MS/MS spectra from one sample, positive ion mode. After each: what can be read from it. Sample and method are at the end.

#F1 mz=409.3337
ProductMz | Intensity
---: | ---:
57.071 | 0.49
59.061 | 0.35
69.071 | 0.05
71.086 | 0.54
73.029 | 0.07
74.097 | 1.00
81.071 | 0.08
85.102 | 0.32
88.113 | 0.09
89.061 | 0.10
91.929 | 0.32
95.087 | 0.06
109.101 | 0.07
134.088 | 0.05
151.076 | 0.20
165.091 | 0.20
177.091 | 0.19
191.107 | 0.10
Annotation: Low-mass fragments fit 95.087 C7H11+, 89.061 C4H9O2+, 88.113 C5H14N+, 85.102 C6H13+, 81.071 C6H9+, 74.097 C4H12N+, 73.029 C3H5O2+, 71.086 C5H11+, 59.061 C2H7N2+, 57.071 C4H9+. It comes off at 5.9 min.

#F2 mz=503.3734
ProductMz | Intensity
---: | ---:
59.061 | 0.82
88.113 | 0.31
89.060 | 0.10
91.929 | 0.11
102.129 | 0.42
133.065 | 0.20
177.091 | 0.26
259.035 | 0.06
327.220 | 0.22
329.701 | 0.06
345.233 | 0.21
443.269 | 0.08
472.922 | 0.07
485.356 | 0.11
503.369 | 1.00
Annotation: Low-mass fragments fit 102.129 C6H16N+, 89.060 C4H9O2+, 88.113 C5H14N+, 59.061 C2H7N2+. It comes off at 5.9 min.

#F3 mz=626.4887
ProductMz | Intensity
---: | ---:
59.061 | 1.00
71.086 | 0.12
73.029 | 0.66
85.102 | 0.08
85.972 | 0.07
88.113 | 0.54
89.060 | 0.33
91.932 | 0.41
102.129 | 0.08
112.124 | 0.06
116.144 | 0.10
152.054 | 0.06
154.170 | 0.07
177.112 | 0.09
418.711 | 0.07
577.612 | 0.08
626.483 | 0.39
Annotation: Candidate ion formulas, none certain: C38H64N3O4+ (71% of fragment height). Low-mass fragments fit 116.144 C7H18N+, 102.129 C6H16N+, 89.060 C4H9O2+, 88.113 C5H14N+, 85.102 C6H13+, 73.029 C3H5O2+, 71.086 C5H11+, 59.061 C2H7N2+. It comes off at 5.8 min.

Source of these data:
Species: Homo sapiens
Instrument: Q-Exactive
Preparation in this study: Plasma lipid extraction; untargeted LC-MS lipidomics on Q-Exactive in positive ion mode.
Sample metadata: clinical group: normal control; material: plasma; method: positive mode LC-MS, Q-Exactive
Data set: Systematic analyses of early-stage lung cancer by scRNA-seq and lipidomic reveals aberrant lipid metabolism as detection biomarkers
